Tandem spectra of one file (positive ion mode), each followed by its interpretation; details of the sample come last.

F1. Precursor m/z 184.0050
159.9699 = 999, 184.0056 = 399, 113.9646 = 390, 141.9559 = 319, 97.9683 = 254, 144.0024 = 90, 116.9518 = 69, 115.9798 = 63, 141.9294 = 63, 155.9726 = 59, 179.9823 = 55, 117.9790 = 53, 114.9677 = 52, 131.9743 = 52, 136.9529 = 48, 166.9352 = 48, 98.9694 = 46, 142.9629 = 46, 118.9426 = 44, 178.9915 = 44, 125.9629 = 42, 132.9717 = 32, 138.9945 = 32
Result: Reads as inorganic or metal-containing ion. A better scan would help confirm this. Confidence 0.67. Retention 1.5 min.

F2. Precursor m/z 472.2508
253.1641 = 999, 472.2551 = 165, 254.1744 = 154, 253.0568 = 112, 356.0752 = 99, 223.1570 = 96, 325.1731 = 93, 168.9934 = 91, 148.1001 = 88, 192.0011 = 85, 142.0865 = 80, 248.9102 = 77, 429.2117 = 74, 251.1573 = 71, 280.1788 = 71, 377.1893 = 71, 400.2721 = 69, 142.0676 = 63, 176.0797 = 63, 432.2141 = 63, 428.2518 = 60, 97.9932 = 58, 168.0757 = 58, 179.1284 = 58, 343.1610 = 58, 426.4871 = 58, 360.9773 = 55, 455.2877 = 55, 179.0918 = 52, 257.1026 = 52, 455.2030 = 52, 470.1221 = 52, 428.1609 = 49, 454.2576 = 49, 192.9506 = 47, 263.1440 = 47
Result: Low-mass fragments fit 168.0757 C7H10N3O2+, 142.0865 C7H12NO2+. No confident formula. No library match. Retention 2.0 min.

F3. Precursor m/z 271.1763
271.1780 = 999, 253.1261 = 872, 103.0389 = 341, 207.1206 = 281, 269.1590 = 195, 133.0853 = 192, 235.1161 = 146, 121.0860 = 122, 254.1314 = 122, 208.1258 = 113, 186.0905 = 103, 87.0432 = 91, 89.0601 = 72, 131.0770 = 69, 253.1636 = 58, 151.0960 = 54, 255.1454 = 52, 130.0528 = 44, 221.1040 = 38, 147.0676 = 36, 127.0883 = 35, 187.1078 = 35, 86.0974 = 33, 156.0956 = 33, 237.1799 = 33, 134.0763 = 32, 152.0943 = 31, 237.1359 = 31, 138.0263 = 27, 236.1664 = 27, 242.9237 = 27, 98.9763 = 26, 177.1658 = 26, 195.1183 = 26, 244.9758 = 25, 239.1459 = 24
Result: Low-mass fragments fit 121.0860 C5H13O3+. No confident formula. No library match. Retention 2.2 min.

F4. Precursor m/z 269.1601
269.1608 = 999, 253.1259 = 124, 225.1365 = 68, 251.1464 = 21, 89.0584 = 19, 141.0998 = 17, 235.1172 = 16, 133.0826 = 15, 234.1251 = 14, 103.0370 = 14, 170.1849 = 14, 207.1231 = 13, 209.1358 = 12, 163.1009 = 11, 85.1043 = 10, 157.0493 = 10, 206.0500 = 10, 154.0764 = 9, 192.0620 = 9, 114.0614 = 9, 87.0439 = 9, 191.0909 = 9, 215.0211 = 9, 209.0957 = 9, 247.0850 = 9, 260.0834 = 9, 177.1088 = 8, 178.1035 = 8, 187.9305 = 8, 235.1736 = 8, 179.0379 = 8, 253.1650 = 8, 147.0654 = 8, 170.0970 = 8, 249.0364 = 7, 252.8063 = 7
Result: No confident formula. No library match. Retention 2.3 min.

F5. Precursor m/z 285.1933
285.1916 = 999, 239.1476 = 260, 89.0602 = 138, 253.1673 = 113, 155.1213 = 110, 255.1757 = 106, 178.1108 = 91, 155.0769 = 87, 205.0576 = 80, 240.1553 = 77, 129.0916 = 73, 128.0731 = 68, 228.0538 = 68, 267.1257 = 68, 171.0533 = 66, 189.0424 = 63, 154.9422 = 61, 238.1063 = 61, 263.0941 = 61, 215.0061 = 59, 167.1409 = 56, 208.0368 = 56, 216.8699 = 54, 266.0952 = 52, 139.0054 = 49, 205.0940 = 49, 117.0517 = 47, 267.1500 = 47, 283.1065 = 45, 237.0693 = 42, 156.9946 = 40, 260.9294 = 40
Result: Neutral losses: CH4O to 253.1673. No confident formula. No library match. Retention 2.6 min.

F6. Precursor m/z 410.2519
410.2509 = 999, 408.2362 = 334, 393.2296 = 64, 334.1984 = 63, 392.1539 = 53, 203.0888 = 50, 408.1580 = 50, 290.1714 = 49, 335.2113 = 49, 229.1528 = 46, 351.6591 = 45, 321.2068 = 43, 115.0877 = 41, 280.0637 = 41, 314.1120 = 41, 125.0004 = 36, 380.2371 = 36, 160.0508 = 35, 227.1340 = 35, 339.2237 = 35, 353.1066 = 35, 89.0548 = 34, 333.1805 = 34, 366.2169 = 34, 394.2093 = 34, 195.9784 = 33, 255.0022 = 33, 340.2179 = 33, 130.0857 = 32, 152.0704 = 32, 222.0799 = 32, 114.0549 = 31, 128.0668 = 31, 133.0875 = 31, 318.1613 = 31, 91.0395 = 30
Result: Low-mass fragments fit 114.0549 C5H8NO2+, 91.0395 C3H7O3+. No confident formula. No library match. Retention 3.0 min.

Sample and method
Sample origin: Homo sapiens
Acquired on: maXis
Study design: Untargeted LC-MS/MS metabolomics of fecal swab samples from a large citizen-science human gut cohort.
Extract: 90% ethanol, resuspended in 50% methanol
Clinical group: unhealthy (not otherwise specified)
Material: feces
Project: AmericanGut3K dataset
MassIVE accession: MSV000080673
